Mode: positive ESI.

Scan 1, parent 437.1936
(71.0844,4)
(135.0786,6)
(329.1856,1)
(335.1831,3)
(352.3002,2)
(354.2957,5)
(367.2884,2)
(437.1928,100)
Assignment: Fragment formulas: 329.1856 C22H26NaO+, 135.0786 C7H12NaO+. Best ion formula, uncertain: C24H30NaO6+. Observed at 808 s.

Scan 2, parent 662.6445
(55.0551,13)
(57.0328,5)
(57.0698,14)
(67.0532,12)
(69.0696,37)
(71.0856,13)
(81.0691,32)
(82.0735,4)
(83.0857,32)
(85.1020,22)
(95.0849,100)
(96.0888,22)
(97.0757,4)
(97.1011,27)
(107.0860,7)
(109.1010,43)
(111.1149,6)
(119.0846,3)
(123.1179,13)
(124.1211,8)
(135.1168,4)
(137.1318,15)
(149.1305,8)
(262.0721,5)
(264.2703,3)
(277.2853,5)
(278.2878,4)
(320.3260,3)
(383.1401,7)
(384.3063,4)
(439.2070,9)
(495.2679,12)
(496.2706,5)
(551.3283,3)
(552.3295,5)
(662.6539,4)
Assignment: Likely formula C43H80O3 ([M+NH4]+, ion C43H84NO3+). This scan alone may not settle the call. (p = 0.80). Observed at 807 s.

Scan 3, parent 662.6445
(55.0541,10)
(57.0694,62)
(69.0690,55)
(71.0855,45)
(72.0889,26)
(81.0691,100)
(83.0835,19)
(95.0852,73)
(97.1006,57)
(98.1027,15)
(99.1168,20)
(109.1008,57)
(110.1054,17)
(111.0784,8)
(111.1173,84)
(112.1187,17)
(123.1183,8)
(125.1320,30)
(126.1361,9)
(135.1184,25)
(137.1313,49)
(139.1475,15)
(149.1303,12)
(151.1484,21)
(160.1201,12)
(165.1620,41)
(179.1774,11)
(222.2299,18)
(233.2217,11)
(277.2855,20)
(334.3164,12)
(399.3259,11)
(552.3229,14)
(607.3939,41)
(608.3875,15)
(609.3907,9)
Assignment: Likely formula C43H80O3 ([M+NH4]+, ion C43H84NO3+). This scan alone may not settle the call. (p = 0.80). Observed at 808 s.

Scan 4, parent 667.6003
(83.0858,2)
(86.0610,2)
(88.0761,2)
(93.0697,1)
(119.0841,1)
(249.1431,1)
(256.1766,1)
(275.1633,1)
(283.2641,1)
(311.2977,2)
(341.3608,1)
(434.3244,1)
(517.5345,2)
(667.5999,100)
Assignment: Best ion formula, uncertain: C43H80NaO3+. This ion alone may not settle the call. Observed at 809 s.

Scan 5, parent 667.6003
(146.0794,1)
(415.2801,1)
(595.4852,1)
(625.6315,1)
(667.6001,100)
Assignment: Best ion formula, uncertain: C43H80NaO3+. This ion alone may not settle the call. Observed at 809 s.

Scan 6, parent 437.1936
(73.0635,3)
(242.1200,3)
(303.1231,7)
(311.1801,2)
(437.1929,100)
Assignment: Best ion formula, uncertain: C24H30NaO6+. This scan alone may not settle the call. Observed at 809 s.

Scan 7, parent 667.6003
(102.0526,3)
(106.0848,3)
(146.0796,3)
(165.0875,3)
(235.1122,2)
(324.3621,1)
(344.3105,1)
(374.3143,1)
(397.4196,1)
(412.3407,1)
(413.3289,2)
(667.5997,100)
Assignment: Best ion formula, uncertain: C43H80NaO3+. This ion alone may not settle the call. Observed at 808 s.

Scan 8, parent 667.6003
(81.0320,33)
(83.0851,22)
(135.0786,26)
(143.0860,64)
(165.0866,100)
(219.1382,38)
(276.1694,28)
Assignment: Likely formula C43H80O3 ([M+Na]+, ion C43H80NaO3+). This ion alone may not settle the call. (p = 0.80). Observed at 809 s.

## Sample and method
Species: Tunicata
Acquired on: 6545 Q-TOF LC/MS
Preparation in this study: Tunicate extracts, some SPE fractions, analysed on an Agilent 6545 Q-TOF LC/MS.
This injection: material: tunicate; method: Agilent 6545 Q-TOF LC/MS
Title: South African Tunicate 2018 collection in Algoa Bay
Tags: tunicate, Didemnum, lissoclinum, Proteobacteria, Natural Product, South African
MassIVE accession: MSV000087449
